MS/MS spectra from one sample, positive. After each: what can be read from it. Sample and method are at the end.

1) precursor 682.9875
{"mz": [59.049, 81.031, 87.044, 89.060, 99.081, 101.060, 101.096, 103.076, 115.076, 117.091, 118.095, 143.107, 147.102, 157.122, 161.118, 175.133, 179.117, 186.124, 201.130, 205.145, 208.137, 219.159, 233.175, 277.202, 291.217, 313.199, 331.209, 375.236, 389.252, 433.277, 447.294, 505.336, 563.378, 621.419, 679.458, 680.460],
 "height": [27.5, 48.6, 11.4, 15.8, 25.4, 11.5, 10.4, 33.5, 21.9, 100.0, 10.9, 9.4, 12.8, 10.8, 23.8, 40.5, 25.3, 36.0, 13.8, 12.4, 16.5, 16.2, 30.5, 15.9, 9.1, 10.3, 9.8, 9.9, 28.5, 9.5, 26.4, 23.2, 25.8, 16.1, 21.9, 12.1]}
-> Fragments with one fitting formula: 89.060 C4H9O2+, 87.044 C4H7O2+, 59.049 C3H7O+. No confident formula. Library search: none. Eluted at 51.2 min.

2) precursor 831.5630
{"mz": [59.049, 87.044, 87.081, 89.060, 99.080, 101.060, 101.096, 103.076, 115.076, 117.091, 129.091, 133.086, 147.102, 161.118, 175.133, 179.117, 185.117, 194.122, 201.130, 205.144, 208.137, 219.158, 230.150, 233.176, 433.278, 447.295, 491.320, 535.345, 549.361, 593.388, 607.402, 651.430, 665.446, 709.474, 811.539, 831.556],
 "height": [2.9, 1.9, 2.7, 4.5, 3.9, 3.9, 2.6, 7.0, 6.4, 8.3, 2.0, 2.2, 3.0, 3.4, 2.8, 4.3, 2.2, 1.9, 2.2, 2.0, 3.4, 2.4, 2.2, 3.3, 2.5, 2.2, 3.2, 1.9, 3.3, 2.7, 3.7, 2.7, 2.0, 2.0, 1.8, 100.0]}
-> Fragments with one fitting formula: 89.060 C4H9O2+, 87.044 C4H7O2+, 59.049 C3H7O+. No confident formula. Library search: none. Eluted at 51.3 min.

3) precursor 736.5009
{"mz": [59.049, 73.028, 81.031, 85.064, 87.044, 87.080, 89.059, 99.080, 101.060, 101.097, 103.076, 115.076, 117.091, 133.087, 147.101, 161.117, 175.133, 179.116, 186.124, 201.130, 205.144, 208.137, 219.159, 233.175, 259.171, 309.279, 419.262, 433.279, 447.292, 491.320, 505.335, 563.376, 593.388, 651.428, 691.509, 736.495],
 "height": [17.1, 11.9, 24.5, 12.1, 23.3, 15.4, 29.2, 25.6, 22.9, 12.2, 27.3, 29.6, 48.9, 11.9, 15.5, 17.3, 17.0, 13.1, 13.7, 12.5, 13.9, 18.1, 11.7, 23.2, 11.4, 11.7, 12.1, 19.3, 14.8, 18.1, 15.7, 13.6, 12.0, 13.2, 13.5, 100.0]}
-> Fragments with one fitting formula: 133.087 C6H13O3+, 103.076 C5H11O2+, 101.097 C6H13O+, 89.059 C4H9O2+, 87.044 C4H7O2+, 73.028 C3H5O2+, 59.049 C3H7O+. No confident formula. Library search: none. Eluted at 51.3 min.

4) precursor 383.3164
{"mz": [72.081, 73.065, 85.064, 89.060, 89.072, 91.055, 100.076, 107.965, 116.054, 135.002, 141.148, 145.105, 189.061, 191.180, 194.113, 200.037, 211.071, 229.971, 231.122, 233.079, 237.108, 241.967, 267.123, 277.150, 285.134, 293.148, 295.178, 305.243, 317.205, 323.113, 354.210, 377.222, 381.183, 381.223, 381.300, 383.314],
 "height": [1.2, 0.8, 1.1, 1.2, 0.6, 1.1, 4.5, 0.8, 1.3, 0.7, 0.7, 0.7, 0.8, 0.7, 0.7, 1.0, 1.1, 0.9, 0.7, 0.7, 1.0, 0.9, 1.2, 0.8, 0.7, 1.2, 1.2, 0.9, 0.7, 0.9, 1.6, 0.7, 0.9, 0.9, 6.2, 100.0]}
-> Fragments with one fitting formula: 91.055 C7H7+, 89.072 C3H9N2O+, 89.060 C4H9O2+, 72.081 C4H10N+. No confident formula. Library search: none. Eluted at 51.4 min.

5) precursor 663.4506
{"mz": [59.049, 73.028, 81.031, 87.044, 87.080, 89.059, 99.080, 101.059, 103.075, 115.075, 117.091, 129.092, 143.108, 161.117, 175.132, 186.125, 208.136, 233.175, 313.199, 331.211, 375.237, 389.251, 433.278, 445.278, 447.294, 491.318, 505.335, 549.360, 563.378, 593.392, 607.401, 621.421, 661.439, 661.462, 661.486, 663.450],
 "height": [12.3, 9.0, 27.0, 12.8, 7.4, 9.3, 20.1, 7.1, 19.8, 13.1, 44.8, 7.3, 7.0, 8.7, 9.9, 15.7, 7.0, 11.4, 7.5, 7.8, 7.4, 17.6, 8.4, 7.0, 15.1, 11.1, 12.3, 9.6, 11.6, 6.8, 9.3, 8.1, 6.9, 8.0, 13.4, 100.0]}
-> Fragments with one fitting formula: 143.108 C8H15O2+, 129.092 C7H13O2+, 89.059 C4H9O2+, 87.044 C4H7O2+, 73.028 C3H5O2+, 59.049 C3H7O+. Formula candidates: C36H64NaO9+ 0.12. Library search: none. Eluted at 51.4 min.

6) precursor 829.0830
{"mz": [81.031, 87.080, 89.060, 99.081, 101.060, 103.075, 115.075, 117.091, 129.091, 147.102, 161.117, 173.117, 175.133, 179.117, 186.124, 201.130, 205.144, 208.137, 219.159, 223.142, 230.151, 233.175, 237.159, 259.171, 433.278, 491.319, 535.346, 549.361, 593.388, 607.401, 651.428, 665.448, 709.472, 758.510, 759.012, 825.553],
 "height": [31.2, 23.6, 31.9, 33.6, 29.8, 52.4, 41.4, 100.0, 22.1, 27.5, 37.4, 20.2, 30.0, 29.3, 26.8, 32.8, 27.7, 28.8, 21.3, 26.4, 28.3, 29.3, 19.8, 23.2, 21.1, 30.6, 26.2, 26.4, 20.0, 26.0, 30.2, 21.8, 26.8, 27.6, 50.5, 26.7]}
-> Fragments with one fitting formula: 147.102 C7H15O3+, 89.060 C4H9O2+. No confident formula. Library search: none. Eluted at 51.4 min.

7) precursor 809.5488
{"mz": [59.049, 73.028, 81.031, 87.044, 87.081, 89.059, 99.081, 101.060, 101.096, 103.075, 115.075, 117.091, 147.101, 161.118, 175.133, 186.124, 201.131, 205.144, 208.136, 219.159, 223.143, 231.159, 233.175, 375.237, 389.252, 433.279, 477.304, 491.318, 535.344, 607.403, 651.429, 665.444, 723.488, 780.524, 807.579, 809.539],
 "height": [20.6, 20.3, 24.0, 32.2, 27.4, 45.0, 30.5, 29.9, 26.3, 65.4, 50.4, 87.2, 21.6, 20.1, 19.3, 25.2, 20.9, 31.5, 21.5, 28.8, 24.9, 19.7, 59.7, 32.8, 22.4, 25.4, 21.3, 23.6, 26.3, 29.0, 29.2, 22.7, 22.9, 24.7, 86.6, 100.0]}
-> Fragments with one fitting formula: 99.081 C6H11O+, 89.059 C4H9O2+, 87.044 C4H7O2+, 73.028 C3H5O2+, 59.049 C3H7O+. No confident formula. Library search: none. Eluted at 51.4 min.

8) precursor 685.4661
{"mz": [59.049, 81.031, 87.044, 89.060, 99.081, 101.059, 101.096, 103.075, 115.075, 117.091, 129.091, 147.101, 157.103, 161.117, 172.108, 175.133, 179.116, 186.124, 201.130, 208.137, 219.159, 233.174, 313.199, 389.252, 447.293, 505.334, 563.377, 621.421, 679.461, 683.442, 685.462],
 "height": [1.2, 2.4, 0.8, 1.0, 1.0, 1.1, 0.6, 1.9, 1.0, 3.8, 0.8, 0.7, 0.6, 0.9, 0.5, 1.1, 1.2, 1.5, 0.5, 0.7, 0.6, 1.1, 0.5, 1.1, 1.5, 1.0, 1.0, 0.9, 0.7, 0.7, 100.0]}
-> Fragments with one fitting formula: 89.060 C4H9O2+, 87.044 C4H7O2+, 59.049 C3H7O+. No confident formula. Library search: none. Eluted at 51.5 min.

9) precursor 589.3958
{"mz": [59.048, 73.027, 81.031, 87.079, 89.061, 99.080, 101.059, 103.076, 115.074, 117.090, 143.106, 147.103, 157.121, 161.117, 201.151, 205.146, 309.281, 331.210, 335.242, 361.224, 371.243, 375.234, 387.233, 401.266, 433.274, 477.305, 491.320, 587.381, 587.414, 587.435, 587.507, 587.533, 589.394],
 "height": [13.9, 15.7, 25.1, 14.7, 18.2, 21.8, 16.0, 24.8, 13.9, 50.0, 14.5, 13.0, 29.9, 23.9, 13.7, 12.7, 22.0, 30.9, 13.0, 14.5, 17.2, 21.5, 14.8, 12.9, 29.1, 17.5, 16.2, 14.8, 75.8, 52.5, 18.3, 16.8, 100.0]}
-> Fragments with one fitting formula: 89.061 C4H9O2+, 73.027 C3H5O2+, 59.048 C3H7O+. No confident formula. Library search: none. Eluted at 51.5 min.

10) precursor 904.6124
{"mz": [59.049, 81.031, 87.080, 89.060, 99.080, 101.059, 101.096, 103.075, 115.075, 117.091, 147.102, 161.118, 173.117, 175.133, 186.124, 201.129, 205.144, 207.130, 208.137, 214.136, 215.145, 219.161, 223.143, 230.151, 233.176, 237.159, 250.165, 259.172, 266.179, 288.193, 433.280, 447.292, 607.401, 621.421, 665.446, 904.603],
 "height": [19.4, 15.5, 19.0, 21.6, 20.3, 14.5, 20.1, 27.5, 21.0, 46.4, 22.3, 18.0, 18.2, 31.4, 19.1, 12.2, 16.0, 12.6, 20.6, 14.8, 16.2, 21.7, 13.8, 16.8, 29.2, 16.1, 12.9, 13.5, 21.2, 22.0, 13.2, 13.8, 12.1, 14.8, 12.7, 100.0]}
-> Fragments with one fitting formula: 161.118 C8H17O3+, 89.060 C4H9O2+, 59.049 C3H7O+. No confident formula. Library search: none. Eluted at 51.6 min.

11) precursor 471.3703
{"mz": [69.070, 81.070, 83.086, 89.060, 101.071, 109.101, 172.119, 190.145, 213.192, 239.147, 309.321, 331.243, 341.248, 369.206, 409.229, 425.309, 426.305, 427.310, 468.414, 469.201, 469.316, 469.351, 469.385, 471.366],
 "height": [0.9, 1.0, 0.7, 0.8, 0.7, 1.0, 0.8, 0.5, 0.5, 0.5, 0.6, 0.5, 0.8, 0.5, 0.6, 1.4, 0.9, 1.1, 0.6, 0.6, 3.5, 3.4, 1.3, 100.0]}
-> Fragments with one fitting formula: 109.101 C8H13+, 101.071 C4H9N2O+, 89.060 C4H9O2+, 83.086 C6H11+, 81.070 C6H9+, 69.070 C5H9+. No confident formula. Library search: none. Eluted at 51.8 min.

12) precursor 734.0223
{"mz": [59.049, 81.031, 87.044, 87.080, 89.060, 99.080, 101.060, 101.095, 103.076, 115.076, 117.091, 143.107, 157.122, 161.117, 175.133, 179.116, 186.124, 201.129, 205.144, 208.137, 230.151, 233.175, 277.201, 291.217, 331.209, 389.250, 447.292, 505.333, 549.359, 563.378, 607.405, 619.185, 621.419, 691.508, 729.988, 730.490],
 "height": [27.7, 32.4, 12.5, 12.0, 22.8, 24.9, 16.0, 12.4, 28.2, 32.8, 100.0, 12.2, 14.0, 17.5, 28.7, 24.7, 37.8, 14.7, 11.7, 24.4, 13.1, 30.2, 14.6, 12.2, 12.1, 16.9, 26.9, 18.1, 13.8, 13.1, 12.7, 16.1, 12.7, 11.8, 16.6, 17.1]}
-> Fragments with one fitting formula: 89.060 C4H9O2+, 87.044 C4H7O2+, 59.049 C3H7O+. No confident formula. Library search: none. Eluted at 51.9 min.

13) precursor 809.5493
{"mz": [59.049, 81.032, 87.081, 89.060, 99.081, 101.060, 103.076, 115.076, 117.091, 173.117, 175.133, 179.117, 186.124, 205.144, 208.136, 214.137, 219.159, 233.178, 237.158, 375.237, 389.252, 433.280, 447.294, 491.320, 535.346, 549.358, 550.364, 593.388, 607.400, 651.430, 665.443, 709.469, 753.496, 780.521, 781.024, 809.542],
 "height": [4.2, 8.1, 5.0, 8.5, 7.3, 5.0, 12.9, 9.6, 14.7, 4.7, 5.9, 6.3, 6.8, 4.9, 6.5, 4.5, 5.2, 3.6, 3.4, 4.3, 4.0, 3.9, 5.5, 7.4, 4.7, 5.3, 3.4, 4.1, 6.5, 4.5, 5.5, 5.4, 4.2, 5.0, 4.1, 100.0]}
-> Fragments with one fitting formula: 89.060 C4H9O2+, 59.049 C3H7O+. No confident formula. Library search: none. Eluted at 51.9 min.

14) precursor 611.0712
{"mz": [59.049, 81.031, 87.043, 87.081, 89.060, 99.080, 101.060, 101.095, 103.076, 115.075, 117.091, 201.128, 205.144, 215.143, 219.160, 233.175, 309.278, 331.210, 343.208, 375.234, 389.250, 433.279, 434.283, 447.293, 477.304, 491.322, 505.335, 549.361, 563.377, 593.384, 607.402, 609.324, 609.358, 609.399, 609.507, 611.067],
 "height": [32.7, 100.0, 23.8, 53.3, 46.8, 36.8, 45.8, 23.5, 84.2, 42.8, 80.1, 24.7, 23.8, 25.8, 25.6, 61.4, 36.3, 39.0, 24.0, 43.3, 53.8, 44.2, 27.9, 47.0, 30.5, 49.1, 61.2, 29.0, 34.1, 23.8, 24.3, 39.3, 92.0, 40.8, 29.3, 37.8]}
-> Fragments with one fitting formula: 89.060 C4H9O2+, 87.043 C4H7O2+, 59.049 C3H7O+. No confident formula. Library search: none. Eluted at 52.0 min.

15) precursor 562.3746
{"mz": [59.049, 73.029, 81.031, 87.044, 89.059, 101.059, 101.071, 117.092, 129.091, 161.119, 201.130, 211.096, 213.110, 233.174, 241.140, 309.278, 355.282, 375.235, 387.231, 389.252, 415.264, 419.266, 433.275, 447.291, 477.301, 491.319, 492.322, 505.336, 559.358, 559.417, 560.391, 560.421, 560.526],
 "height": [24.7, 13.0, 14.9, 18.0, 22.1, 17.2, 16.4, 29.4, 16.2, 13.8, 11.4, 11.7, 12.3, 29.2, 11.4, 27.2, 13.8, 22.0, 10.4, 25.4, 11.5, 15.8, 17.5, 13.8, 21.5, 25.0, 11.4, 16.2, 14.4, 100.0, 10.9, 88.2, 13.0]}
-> Fragments with one fitting formula: 117.092 C6H13O2+, 101.071 C4H9N2O+, 89.059 C4H9O2+, 87.044 C4H7O2+, 73.029 C3H5O2+, 59.049 C3H7O+. No confident formula. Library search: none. Eluted at 52.0 min.

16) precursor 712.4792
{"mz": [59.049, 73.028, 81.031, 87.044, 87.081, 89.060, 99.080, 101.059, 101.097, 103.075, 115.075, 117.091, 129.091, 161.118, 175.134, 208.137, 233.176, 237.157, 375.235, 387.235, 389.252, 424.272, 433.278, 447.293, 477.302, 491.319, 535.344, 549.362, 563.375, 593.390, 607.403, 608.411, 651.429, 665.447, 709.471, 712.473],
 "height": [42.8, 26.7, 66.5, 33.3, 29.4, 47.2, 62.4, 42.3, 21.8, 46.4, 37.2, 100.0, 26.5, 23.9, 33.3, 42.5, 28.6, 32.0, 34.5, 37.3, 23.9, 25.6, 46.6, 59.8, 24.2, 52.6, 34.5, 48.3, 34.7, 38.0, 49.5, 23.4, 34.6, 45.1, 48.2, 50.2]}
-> Fragments with one fitting formula: 89.060 C4H9O2+, 87.044 C4H7O2+, 73.028 C3H5O2+, 59.049 C3H7O+. No confident formula. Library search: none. Eluted at 52.0 min.

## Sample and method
Organism: Nocardia
MS platform: maXis
Study design: Paired omics dataset of Pseudomonas, Streptomyces and Nocardia strains grown in different media, with medium controls and blanks. Metabolites were profiled by LC-MS for molecular networking.
Preparation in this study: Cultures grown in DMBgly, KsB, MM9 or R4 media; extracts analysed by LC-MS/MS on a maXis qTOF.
Strain: IFM0406
Medium: MM9
Study: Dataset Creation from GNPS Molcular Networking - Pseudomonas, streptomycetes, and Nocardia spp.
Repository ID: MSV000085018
